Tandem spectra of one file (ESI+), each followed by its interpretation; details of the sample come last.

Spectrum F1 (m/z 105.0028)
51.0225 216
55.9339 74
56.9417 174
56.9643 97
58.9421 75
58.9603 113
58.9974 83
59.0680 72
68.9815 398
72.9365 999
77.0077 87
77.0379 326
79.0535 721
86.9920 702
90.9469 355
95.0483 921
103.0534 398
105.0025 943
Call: Precursor loses H2O to 86.9920, 2 H2O to 68.9815, C2H6O to 58.9603. No confident formula. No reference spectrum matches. RT 239 s.

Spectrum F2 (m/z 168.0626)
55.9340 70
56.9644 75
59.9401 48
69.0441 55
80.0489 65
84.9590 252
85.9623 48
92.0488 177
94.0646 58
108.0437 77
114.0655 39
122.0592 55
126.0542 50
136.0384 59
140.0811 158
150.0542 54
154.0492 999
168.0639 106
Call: C8H10NO3+; most likely C8H9NO3 as [M+H]+. No structure assigned. Estimated probability 0.83. RT 240 s.
Peak formulas, by exact mass: 80.0489: C5H6N+ (C3H4O3 lost) | 92.0488: C6H6N+ (C2H4O3 lost) | 94.0646: C6H8N+ (C2H2O3 lost) | 108.0437: C6H6NO+ (C2H4O2 lost) | 122.0592: C7H8NO+ (CH2O2 lost) | 126.0542: C6H8NO2+ (C2H2O lost) | 136.0384: C7H6NO2+ (CH4O lost) | 150.0542: C8H8NO2+ (H2O lost) | 154.0492: C7H8NO3+ (CH2 lost) | 168.0639: C8H10NO3+ (precursor)

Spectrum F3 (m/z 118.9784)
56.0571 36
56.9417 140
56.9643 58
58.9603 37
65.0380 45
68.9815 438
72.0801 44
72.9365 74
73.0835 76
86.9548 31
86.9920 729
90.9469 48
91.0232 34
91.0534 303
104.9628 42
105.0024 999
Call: Reads as iron adduct ion (FeC2H7O2+). A better scan would help confirm this. Estimated probability 0.95. RT 242 s.

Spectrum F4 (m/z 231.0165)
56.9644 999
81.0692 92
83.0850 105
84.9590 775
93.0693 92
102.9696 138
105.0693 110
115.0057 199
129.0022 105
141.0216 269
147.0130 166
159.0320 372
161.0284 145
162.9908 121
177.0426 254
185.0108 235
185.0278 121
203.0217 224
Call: Precursor loses CO to 203.0217, CH2O2 to 185.0108, C6H10O4 to 84.9590. No confident formula. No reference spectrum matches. RT 245 s.

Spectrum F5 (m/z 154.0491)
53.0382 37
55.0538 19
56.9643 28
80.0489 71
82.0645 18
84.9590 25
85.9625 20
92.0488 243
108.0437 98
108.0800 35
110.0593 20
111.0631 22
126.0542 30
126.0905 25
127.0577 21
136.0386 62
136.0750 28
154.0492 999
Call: Ion formula C7H8NO3+; adduct and structure open. A better scan would help confirm this. Estimated probability 0.97. RT 241 s.
Peak formulas, by exact mass: 53.0382: C4H5+ | 55.0538: C4H7+ (C3HNO3 lost) | 80.0489: C5H6N+ (C2H2O3 lost) | 82.0645: C5H8N+ (C2O3 lost) | 92.0488: C6H6N+ (CH2O3 lost) | 108.0437: C6H6NO+ (CH2O2 lost) | 110.0593: C6H8NO+ (CO2 lost) | 126.0542: C6H8NO2+ (CO lost) | 136.0386: C7H6NO2+ (H2O lost) | 154.0492: C7H8NO3+ (precursor)

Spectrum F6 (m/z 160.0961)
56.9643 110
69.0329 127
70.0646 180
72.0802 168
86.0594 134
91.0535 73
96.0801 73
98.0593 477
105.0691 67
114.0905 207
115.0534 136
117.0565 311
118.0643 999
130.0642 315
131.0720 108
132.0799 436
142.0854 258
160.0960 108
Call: Ion formula C7H14NO3+; adduct and structure open. A better scan would help confirm this. Much of the strong signal is not assigned to this ion. RT 243 s.

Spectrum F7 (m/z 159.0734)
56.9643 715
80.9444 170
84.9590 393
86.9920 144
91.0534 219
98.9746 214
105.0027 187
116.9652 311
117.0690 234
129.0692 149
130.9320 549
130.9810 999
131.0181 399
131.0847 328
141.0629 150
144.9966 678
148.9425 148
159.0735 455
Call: Precursor loses H2O to 141.0629. No confident formula. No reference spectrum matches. RT 240 s.

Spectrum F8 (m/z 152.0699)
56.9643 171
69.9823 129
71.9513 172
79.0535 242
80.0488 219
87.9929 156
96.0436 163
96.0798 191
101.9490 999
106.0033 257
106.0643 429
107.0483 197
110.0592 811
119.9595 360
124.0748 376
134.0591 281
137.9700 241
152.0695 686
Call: Ion formula C8H10NO2+; adduct and structure open. Estimated probability 1.00. RT 242 s.
Chance of each structure for C8H11NO3 [M+H-H2O]+: 1-(2-hydroxyethyl)-5-(hydroxymethyl)pyrrole-2-carbaldehyde, O=Cc1ccc(CO)n1CCO 0.15 | not listed 0.85
Peak formulas, by exact mass: 79.0535: C6H7+ (C2H3NO2 lost) | 80.0488: C5H6N+ (C3H4O2 lost) | 96.0436: C5H6NO+ (C3H4O lost) | 96.0798: C6H10N+ (C2O2 lost) | 106.0643: C7H8N+ (CH2O2 lost) | 107.0483: C7H7O+ (CH3NO lost) | 110.0592: C6H8NO+ (C2H2O lost) | 124.0748: C7H10NO+ (CO lost) | 134.0591: C8H8NO+ (H2O lost) | 152.0695: C8H10NO2+ (precursor)

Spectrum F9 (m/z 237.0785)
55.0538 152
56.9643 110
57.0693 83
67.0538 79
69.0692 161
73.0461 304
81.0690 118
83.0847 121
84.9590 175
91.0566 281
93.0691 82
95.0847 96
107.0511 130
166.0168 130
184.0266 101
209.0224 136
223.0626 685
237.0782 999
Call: Reads as siloxane background ion. Estimated probability 0.95. RT 240 s.

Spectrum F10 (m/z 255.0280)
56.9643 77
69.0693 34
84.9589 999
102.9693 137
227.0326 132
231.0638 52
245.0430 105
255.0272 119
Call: Reads as calcium adduct ion (CaC8H11N2O5+). Estimated probability 0.51. RT 244 s.

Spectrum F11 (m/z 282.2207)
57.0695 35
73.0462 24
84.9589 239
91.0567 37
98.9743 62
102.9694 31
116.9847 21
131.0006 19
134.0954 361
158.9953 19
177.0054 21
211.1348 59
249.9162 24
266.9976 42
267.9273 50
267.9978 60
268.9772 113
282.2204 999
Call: Ion formula C20H28N+; adduct and structure open. RT 244 s.

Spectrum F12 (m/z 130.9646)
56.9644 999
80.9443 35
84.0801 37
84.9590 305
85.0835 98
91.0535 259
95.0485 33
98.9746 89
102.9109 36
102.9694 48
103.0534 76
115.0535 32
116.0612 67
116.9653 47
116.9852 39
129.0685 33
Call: Reads as calcium adduct ion (CaC2H3O4+). Estimated probability 0.85. RT 243 s.

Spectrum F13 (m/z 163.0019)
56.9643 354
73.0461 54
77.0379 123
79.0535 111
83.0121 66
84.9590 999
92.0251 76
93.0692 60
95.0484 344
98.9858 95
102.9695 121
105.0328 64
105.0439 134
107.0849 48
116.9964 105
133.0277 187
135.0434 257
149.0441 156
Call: Reads as calcium adduct ion (CaC2H7N2O4+). Estimated probability 0.62. RT 241 s.

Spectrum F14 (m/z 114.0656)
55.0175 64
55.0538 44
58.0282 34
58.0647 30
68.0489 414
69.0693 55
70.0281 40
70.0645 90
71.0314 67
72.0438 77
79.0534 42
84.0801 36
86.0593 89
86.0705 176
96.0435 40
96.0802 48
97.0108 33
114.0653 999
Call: C4H8N3O+; most likely C4H7N3O as [M+H]+. No structure assigned. RT 245 s.

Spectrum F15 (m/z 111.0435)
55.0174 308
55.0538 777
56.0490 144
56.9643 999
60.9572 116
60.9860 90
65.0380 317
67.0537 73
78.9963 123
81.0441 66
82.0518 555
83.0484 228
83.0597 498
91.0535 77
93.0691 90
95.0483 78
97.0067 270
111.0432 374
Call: C6H7O2+; most likely C6H6O2 as [M+H]+. No structure assigned. RT 240 s.

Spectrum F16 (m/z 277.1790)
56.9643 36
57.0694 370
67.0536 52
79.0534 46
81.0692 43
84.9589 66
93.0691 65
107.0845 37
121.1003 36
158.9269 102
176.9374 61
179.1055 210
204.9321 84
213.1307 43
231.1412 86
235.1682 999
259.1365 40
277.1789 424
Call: C17H25O3+; most likely C17H24O3 as [M+H]+. No structure assigned. Estimated probability 0.77. RT 240 s.
Chance of each structure for C17H24O3 [M+H]+: (2,6-ditert-butyl-4-formylphenyl) acetate, CC(=O)Oc1c(C(C)(C)C)cc(C=O)cc1C(C)(C)C 0.28 | (2,4-ditert-butyl-6-formylphenyl) acetate, CC(=O)Oc1c(C=O)cc(C(C)(C)C)cc1C(C)(C)C 0.05 | (3,6-ditert-butyl-2-formylphenyl) acetate, CC(=O)Oc1c(C(C)(C)C)ccc(C(C)(C)C)c1C=O 0.03 | CC(=O)OC=C1C=C(C(C)(C)C)C(=O)C(C(C)(C)C)=C1 0.03 | not listed 0.61
Peak formulas, by exact mass: 57.0694: C4H9+ | 67.0536: C5H7+ | 79.0534: C6H7+ | 81.0692: C6H9+ | 93.0691: C7H9+ | 179.1055: C11H15O2+ (C6H10O lost) | 235.1682: C15H23O2+ (C2H2O lost) | 277.1789: C17H25O3+ (precursor)

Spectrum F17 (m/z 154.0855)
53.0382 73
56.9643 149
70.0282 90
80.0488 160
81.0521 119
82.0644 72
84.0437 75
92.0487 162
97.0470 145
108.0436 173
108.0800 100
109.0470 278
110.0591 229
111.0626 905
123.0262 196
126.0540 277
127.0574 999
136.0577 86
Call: Ion formula probably C8H12NO2+. RT 243 s.

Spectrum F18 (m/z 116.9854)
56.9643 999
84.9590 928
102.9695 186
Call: Reads as inorganic or metal-containing ion. Estimated probability 0.80. RT 243 s.

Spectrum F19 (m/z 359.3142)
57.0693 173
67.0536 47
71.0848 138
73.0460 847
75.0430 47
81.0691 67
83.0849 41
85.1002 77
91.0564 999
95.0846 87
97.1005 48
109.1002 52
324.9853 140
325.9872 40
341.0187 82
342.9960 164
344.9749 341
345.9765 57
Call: Ion formula C21H43O4+; adduct and structure open. Much of the strong signal is not assigned to this ion. RT 241 s.

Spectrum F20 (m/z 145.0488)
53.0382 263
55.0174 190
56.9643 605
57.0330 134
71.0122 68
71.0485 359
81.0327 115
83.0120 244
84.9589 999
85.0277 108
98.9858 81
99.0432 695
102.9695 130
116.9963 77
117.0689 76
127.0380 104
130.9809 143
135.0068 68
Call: Ion formula C6H9O4+; adduct and structure open. Estimated probability 0.99. RT 244 s.
Peak formulas, by exact mass: 53.0382: C4H5+ (C2H4O4 lost) | 55.0174: C3H3O+ (C3H6O3 lost) | 57.0330: C3H5O+ (C3H4O3 lost) | 71.0122: C3H3O2+ (C3H6O2 lost) | 71.0485: C4H7O+ (C2H2O3 lost) | 81.0327: C5H5O+ (CH2O2 + H2O lost) | 83.0120: C4H3O2+ (C2H6O2 lost) | 85.0277: C4H5O2+ (C2H4O2 lost) | 99.0432: C5H7O2+ (CH2O2 lost) | 127.0380: C6H7O3+ (H2O lost)

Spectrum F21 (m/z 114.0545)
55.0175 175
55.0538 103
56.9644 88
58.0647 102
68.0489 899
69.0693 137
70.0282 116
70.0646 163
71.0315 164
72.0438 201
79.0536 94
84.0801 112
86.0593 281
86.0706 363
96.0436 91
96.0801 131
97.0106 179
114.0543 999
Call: C5H8NO2+; most likely C5H7NO2 as [M+H]+. No structure assigned. Estimated probability 0.87. RT 240 s.
Peak formulas, by exact mass: 55.0175: C3H3O+ (C2H5NO lost) | 55.0538: C4H7+ (CHNO2 lost) | 58.0647: C3H8N+ (C2O2 lost) | 68.0489: C4H6N+ (CH2O2 lost) | 70.0282: C3H4NO+ (C2H4O lost) | 70.0646: C4H8N+ (CO2 lost) | 72.0438: C3H6NO+ (C2H2O lost) | 86.0593: C4H8NO+ (CO lost) | 96.0436: C5H6NO+ (H2O lost) | 114.0543: C5H8NO2+ (precursor)

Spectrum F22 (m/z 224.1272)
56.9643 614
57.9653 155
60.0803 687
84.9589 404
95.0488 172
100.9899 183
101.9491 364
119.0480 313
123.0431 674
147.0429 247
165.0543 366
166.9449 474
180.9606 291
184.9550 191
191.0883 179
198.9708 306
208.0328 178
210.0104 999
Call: Ion formula C12H18NO3+; adduct and structure open. A better scan would help confirm this. Much of the strong signal is not assigned to this ion. RT 241 s.

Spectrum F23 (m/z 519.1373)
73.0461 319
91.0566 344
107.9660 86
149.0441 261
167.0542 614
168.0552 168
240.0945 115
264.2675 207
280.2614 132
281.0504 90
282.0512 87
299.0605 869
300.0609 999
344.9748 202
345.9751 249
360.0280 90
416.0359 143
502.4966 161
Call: Reads as siloxane background ion. A better scan would help confirm this. Estimated probability 0.93. RT 242 s.

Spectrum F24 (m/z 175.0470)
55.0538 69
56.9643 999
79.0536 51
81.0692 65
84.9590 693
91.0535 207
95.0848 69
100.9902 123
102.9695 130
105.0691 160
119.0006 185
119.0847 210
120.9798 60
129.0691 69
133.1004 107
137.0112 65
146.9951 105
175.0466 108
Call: Ion formula C7H8N2NaO2+; adduct and structure open. This ion alone may not settle the call. Much of the strong signal is not assigned to this ion. RT 240 s.

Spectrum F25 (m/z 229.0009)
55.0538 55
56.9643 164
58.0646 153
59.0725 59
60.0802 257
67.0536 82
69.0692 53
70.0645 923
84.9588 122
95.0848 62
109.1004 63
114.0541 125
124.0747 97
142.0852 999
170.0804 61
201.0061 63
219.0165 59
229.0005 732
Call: No confident formula. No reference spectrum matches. RT 241 s.

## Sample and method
Sample origin: Homo sapiens
Instrument: Orbitrap Fusion Lumos
This injection: extract: cold ethanol protein precipitation; material: plasma (NIST RM 8231 suite); method: C18 HSS T3, positive mode; group: suite 2 material B
Project: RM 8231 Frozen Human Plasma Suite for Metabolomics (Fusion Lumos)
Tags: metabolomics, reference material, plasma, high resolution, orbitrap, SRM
